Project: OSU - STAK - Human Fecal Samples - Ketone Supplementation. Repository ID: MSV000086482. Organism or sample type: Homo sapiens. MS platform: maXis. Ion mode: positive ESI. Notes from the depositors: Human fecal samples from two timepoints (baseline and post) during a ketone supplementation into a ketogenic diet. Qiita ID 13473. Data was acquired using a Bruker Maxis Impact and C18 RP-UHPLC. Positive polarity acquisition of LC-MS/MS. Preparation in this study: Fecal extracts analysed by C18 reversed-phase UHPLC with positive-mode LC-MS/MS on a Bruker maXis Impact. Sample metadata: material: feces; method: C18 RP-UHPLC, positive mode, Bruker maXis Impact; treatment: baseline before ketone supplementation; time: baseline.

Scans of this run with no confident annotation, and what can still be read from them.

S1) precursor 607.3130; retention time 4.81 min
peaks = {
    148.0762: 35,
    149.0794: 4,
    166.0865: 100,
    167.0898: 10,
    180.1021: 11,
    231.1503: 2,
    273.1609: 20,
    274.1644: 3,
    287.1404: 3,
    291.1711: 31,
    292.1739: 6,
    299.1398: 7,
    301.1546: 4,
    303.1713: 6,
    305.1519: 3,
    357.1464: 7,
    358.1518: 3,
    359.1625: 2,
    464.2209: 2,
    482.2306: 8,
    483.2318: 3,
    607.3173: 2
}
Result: C33H43N4O7+; most likely C33H42N4O7 as [M+H]+. No structure assigned. Likely class: Tetrapyrroles and derivatives.
Peak assignments: 607.3173: C33H43N4O7+ (precursor); 303.1713: C17H23N2O3+; 301.1546: C17H21N2O3+; 299.1398: C17H19N2O3+; 291.1711: C16H23N2O3+; 273.1609: C16H21N2O2+; 180.1021: C10H14NO2+; 166.0865: C9H12NO2+; 148.0762: C9H10NO+

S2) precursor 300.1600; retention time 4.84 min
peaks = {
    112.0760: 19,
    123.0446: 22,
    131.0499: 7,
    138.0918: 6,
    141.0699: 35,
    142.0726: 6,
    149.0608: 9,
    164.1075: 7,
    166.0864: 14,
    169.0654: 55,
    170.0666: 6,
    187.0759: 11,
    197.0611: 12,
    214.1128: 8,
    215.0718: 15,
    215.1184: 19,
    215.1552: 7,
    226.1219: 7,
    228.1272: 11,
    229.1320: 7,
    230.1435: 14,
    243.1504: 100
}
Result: Tentative composition C18H22NO3+.

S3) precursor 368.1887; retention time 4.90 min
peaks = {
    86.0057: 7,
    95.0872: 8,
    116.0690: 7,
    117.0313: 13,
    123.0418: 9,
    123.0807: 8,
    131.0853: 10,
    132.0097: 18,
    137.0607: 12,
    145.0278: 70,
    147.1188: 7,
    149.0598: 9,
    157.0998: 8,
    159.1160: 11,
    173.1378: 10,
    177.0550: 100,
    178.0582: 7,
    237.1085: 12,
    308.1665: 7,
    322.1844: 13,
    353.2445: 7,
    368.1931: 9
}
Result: C19H30NO4S+; most likely C19H29NO4S as [M+H]+. No structure assigned. This scan alone may not settle the call.
Peak assignments: 368.1931: C19H30NO4S+ (precursor); 322.1844: C18H28NO2S+ loss of CH2O2; 308.1665: C17H26NO2S+ loss of C2H4O2; 177.0550: C10H9O3+; 159.1160: C12H15+; 149.0598: C9H9O2+; 145.0278: C9H5O2+; 137.0607: C8H9O2+; 131.0853: C10H11+; 123.0807: C8H11O+; 86.0057: C3H4NS+

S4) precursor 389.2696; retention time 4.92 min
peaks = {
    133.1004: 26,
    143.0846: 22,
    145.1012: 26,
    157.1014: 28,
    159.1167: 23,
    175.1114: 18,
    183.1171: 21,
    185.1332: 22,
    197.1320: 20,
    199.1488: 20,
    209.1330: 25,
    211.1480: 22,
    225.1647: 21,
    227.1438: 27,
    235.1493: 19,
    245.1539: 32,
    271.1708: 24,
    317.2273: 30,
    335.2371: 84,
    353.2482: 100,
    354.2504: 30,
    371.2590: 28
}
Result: [M+H-H2O]+ of C24H38O5, probably 7-Ketodeoxycholic acid, CC(CCC(=O)O)C1CCC2C3C(=O)CC4CC(O)CCC4(C)C3CC(O)C12C. Likely class: Steroids and steroid derivatives.
Peak assignments: 371.2590: C24H35O3+ loss of H2O; 353.2482: C24H33O2+ loss of 2 H2O; 335.2371: C24H31O+ loss of 3 H2O; 317.2273: C24H29+ loss of H8O4; 245.1539: C16H21O2+; 227.1438: C16H19O+; 225.1647: C17H21+; 211.1480: C16H19+; 209.1330: C16H17+; 199.1488: C15H19+; 197.1320: C15H17+; 185.1332: C14H17+; 183.1171: C14H15+; 175.1114: C12H15O+; 159.1167: C12H15+; 157.1014: C12H13+; 145.1012: C11H13+; 143.0846: C11H11+; 133.1004: C10H13+
Structure candidates, most likely first: 7-Ketodeoxycholic acid, CC(CCC(=O)O)C1CCC2C3C(=O)CC4CC(O)CCC4(C)C3CC(O)C12C as [M+H-H2O]+, p=0.74; 9(11),(5beta)-Cholenic acid-3alpha-ol-12-one, CC(CCC(=O)O)C1CCC2C3CCC4CC(O)CCC4(C)C3=CC(=O)C12C as [M+H]+, p=0.04; other, p=0.22

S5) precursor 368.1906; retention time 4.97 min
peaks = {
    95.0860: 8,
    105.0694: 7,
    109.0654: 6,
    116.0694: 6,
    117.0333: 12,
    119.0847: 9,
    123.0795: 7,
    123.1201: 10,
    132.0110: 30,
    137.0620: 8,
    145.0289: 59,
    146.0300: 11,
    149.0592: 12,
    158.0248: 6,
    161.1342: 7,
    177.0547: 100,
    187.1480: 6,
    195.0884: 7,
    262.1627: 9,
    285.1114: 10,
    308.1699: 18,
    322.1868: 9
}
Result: C19H30NO4S+; most likely C19H29NO4S as [M+H]+. No structure assigned.
Peak assignments: 262.1627: C16H24NS+; 187.1480: C14H19+; 177.0547: C10H9O3+; 149.0592: C9H9O2+; 145.0289: C9H5O2+; 132.0110: C4H6NO2S+; 123.0795: C8H11O+; 119.0847: C9H11+; 117.0333: C8H5O+; 109.0654: C7H9O+; 105.0694: C8H9+; 95.0860: C7H11+

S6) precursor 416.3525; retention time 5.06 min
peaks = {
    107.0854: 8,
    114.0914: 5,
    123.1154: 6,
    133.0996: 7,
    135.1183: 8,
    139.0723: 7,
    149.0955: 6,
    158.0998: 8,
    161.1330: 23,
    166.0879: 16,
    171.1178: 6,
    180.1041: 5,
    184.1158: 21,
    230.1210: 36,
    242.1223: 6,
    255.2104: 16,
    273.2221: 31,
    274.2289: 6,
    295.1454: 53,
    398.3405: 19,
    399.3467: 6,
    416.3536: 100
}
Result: Ion formula C27H46NO2+; adduct and structure open.

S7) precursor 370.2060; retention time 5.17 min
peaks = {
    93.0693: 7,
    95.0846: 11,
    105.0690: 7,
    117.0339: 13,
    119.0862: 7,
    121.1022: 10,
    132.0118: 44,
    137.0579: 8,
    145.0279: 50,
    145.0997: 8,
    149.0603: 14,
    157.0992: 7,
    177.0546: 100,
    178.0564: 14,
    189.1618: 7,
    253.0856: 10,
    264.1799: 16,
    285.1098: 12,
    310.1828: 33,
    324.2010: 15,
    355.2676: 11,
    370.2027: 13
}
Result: C19H32NO4S+; most likely C19H31NO4S as [M+H]+. No structure assigned. This scan alone may not settle the call.
Peak assignments: 370.2027: C19H32NO4S+ (precursor); 310.1828: C17H28NO2S+ loss of C2H4O2; 177.0546: C10H9O3+; 149.0603: C9H9O2+; 145.0279: C9H5O2+; 132.0118: C4H6NO2S+; 121.1022: C9H13+; 119.0862: C9H11+; 117.0339: C8H5O+; 105.0690: C8H9+; 95.0846: C7H11+; 93.0693: C7H9+

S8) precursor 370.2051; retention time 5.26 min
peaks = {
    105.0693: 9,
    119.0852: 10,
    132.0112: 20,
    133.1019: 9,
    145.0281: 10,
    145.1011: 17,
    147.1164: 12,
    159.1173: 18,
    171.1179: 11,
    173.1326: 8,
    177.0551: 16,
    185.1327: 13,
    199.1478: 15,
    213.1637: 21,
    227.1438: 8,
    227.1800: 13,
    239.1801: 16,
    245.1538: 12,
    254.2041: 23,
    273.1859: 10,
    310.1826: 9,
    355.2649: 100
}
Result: C19H32NO4S+; most likely C19H31NO4S as [M+H]+. No structure assigned. This scan alone may not settle the call.
Peak assignments: 310.1826: C17H28NO2S+ loss of C2H4O2; 273.1859: C18H25O2+ loss of CH7NO2S; 245.1538: C16H21O2+; 239.1801: C18H23+; 227.1800: C17H23+; 227.1438: C16H19O+; 213.1637: C16H21+; 199.1478: C15H19+; 185.1327: C14H17+; 177.0551: C10H9O3+; 173.1326: C13H17+; 159.1173: C12H15+; 147.1164: C11H15+; 145.1011: C11H13+; 145.0281: C9H5O2+; 133.1019: C10H13+; 132.0112: C4H6NO2S+; 119.0852: C9H11+; 105.0693: C8H9+

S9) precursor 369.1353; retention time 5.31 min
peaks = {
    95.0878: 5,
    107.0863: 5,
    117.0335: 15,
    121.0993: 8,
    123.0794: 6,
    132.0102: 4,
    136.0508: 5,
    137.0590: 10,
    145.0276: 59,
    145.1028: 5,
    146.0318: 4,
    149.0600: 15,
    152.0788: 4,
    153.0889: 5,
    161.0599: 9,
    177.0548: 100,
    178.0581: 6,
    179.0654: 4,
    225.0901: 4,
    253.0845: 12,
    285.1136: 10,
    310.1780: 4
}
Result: [M+H]+ of C21H20O6, probably curcumin, COc1cc(C=CC(=O)CC(=O)C=Cc2ccc(O)c(OC)c2)ccc1O. This scan alone may not settle the call.
Peak assignments: 225.0901: C15H13O2+; 177.0548: C10H9O3+ feruloyl acylium; 161.0599: C10H9O2+; 149.0600: C9H9O2+; 145.0276: C9H5O2+; 137.0590: C8H9O2+; 117.0335: C8H5O+; 107.0863: C8H11+
Structure candidates for C21H20O6 [M+H]+, most likely first: curcumin, COc1cc(C=CC(=O)CC(=O)C=Cc2ccc(O)c(OC)c2)ccc1O, p=0.73; other, p=0.27

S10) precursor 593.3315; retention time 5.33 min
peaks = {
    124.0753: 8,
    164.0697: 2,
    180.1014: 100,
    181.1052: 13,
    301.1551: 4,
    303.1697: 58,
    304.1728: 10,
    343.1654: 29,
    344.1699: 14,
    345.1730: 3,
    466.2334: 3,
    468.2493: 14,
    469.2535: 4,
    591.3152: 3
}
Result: Tentatively Urobilinogen, CCC1=C(C)C(Cc2[nH]c(Cc3[nH]c(CC4NC(=O)C(C)=C4CC)c(C)c3CCC(=O)O)c(CCC(=O)O)c2C)NC1=O (C33H44N4O6, [M+H]+).
Peak assignments: 468.2493: C26H34N3O5+; 343.1654: C19H23N2O4+; 303.1697: C17H23N2O3+; 180.1014: C10H14NO2+; 124.0753: C7H10NO+
Structure candidates for C33H44N4O6 [M+H]+, most likely first: Urobilinogen, CCC1=C(C)C(Cc2[nH]c(Cc3[nH]c(CC4NC(=O)C(C)=C4CC)c(C)c3CCC(=O)O)c(CCC(=O)O)c2C)NC1=O, p=0.65; CCC1=C(C)C(Cc2[nH]c(Cc3[nH]c(CC4NC(=O)C(CC)=C4C)c(C)c3CCC(=O)O)c(CCC(=O)O)c2C)NC1=O, p=0.06; other, p=0.29

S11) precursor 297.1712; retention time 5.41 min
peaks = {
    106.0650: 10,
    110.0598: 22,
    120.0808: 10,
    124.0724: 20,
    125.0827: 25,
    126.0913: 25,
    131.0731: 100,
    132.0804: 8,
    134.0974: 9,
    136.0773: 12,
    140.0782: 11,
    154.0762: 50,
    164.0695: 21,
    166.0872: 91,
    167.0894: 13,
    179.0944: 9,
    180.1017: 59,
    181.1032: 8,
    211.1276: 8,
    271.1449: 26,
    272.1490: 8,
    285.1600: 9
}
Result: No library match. No formula scored well. Low-mass fragments fit 132.0804 C9H10N+, 126.0913 C7H12NO+, 120.0808 C8H10N+, 106.0650 C7H8N+.

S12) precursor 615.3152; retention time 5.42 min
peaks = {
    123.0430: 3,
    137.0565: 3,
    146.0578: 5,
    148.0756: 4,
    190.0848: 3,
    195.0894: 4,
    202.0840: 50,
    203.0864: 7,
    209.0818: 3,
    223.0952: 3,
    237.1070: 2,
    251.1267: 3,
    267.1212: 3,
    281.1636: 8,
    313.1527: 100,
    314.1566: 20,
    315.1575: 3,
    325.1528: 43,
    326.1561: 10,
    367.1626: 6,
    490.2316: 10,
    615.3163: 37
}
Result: Tentatively Urobilinogen, CCC1=C(C)C(Cc2[nH]c(Cc3[nH]c(CC4NC(=O)C(C)=C4CC)c(C)c3CCC(=O)O)c(CCC(=O)O)c2C)NC1=O (C33H44N4O6, [M+Na]+). Likely class: Tetrapyrroles and derivatives.
Peak assignments: 615.3163: C33H44N4NaO6+ (precursor); 325.1528: C17H22N2NaO3+; 313.1527: C16H22N2NaO3+; 202.0840: C10H13NNaO2+; 146.0578: C7H9NNaO+
Structure candidates for C33H44N4O6 [M+Na]+, most likely first: Urobilinogen, CCC1=C(C)C(Cc2[nH]c(Cc3[nH]c(CC4NC(=O)C(C)=C4CC)c(C)c3CCC(=O)O)c(CCC(=O)O)c2C)NC1=O, p=0.54; CCC1=C(C)C(Cc2[nH]c(Cc3[nH]c(CC4NC(=O)C(CC)=C4C)c(C)c3CCC(=O)O)c(CCC(=O)O)c2C)NC1=O, p=0.16; other, p=0.30

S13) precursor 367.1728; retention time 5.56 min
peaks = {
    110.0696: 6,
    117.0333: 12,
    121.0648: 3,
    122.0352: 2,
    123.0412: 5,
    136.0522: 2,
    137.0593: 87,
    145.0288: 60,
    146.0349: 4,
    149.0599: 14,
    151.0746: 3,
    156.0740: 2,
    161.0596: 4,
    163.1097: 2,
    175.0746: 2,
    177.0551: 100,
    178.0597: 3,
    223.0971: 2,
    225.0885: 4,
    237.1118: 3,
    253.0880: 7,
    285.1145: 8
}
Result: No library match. Candidate ion formulas, none certain: C17H28NaO7+ (score 0.11, explains 82%).

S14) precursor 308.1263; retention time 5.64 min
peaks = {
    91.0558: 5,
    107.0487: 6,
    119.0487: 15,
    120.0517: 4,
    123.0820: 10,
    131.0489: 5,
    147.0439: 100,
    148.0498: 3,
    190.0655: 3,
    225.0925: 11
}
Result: [M+Na]+ of C17H19NO3, probably Piperine, O=C(C=CC=Cc1ccc2c(c1)OCO2)N1CCCCC1. Likely class: Benzodioxoles. This ion alone may not settle the call.
Peak assignments: 147.0439: C9H7O2+; 131.0489: C9H7O+; 119.0487: C8H7O+; 107.0487: C7H7O+

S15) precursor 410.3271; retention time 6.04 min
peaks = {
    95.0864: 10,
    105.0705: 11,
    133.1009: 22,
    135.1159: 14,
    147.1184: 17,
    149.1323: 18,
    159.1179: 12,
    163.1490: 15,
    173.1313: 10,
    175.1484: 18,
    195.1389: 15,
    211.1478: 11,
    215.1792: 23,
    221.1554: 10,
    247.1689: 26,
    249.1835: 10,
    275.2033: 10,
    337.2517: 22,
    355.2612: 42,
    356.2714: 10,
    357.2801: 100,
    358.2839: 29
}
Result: Likely Deoxycholic acid, CC(CCC(=O)O)C1CCC2C3CCC4CC(O)CCC4(C)C3CC(O)C12C or a close isomer (C24H40O4, [M+NH4]+).
Peak assignments: 357.2801: C24H37O2+ loss of 2 H2O + NH3; 356.2714: C24H36O2+•; 215.1792: C16H23+; 211.1478: C16H19+; 195.1389: C12H19O2+; 175.1484: C13H19+; 163.1490: C12H19+; 149.1323: C11H17+; 135.1159: C10H15+; 133.1009: C10H13+; 105.0705: C8H9+; 95.0864: C7H11+
Structure candidates for C24H40O4 [M+NH4]+, most likely first: Deoxycholic acid, CC(CCC(=O)O)C1CCC2C3CCC4CC(O)CCC4(C)C3CC(O)C12C, p=0.15; Hyodeoxycholic acid, CC(CCC(=O)O)C1CCC2C3CC(O)C4CC(O)CCC4(C)C3CCC12C, p=0.11; ChenoDeoxyCholic acid, CC(CCC(=O)O)C1CCC2C3C(O)CC4CC(O)CCC4(C)C3CCC12C, p=0.07; CC1CCC2(C)C(C1)CC(O)C1C3CCC(C(C)CCC(=O)O)C3C(O)CC12, p=0.06; CC(CCC(=O)O)C1CCC2C3CCC4CC(O)CCC4(C)C3C(O)CC12C, p=0.04; other, p=0.57

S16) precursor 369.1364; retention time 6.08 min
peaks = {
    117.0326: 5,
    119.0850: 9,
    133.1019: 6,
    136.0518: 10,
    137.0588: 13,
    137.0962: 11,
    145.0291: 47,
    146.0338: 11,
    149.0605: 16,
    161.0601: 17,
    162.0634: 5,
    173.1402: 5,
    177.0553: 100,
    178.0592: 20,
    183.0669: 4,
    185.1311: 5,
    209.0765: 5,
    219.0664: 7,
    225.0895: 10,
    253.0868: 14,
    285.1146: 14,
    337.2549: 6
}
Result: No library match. No formula scored well. Low-mass fragments fit 137.0962 C9H13O+, 133.1019 C10H13+, 119.0850 C9H11+.

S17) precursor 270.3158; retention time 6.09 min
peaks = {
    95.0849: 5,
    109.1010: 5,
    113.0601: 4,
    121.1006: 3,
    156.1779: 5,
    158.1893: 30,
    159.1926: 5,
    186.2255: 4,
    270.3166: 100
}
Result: Ion formula C18H40N+; adduct and structure open.

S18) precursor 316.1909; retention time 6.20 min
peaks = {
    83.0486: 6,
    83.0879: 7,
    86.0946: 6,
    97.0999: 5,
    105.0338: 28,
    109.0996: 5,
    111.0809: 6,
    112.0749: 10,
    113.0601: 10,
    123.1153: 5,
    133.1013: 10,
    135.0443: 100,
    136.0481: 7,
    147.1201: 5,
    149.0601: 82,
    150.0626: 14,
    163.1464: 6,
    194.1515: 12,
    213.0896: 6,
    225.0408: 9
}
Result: [M+H]+ of C19H25NO3, probably piperettine, O=C(CCCCC=Cc1ccc2c(c1)OCO2)N1CCCCC1.
Peak assignments: 149.0601: C9H9O2+; 135.0443: C8H7O2+; 133.1013: C10H13+; 113.0601: C6H9O2+; 112.0749: C6H10NO+; 111.0809: C7H11O+; 105.0338: C7H5O+; 83.0486: C5H7O+
Structure candidates for C19H25NO3 [M+H]+, most likely first: piperettine, O=C(CCCCC=Cc1ccc2c(c1)OCO2)N1CCCCC1, p=0.73; other, p=0.27

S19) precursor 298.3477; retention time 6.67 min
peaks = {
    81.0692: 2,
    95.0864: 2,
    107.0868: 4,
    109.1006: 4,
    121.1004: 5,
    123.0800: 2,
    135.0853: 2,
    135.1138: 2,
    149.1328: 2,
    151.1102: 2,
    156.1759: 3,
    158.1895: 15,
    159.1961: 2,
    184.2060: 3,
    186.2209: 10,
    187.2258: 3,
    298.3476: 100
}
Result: Tentative composition C20H44N+. This scan alone may not settle the call.

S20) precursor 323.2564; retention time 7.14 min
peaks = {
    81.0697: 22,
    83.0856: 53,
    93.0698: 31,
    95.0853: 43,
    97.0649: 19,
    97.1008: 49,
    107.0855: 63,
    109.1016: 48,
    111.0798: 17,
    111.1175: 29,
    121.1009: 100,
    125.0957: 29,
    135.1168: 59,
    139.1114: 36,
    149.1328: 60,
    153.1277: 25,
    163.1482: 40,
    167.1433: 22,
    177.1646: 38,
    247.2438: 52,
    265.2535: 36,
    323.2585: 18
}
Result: Tentative composition C18H36NaO3+.
Peak assignments: 323.2585: C18H36NaO3+ (precursor); 265.2535: C18H33O+ loss of H3NaO2; 177.1646: C13H21+; 167.1433: C11H19O+; 163.1482: C12H19+; 153.1277: C10H17O+; 149.1328: C11H17+; 139.1114: C9H15O+; 135.1168: C10H15+; 125.0957: C8H13O+; 121.1009: C9H13+; 111.1175: C8H15+; 111.0798: C7H11O+; 109.1016: C8H13+; 107.0855: C8H11+; 97.1008: C7H13+; 97.0649: C6H9O+; 95.0853: C7H11+; 93.0698: C7H9+; 83.0856: C6H11+; 81.0697: C6H9+
Structure candidates for C18H36O3 [M+Na]+, most likely first: 18-hydroxyoctadecanoic acid, O=C(O)CCCCCCCCCCCCCCCCCO, p=0.24; 10(S)-Hydroxyoctadecanoic acid, CCCCCCCCC(O)CCCCCCCCC(=O)O, p=0.11; 9-hydroxy-octadecanoate, CCCCCCCCCC(O)CCCCCCCC(=O)O, p=0.04; 11-Hydroxystearic acid, CCCCCCCC(O)CCCCCCCCCC(=O)O, p=0.04; other, p=0.57

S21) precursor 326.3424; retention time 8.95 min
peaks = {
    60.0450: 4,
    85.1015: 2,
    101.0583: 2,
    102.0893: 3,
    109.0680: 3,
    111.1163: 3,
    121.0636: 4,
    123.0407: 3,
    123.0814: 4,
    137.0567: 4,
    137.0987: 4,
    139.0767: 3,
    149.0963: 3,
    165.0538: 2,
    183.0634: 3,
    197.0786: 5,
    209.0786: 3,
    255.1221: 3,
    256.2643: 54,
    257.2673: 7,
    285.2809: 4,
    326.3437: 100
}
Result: Tentatively amylamine-C16:0, CCCCCCCCCCCCCCCC(=O)NCCCCC or a related isomer (C21H43NO, [M+H]+). This scan alone may not settle the call.
Peak assignments: 326.3437: C21H44NO+ (precursor); 256.2643: C16H34NO+ loss of C5H10; 111.1163: C8H15+; 85.1015: C6H13+; 60.0450: C2H6NO+

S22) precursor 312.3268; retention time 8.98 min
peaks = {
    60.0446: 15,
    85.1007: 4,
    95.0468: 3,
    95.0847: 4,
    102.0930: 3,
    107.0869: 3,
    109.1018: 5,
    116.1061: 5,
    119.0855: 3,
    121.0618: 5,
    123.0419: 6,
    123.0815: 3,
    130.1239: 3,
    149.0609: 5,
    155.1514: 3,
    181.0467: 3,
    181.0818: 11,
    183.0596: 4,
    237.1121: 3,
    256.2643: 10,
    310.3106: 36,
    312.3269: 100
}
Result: C20H42NO+; most likely C20H41NO as [M+H]+. No structure assigned.
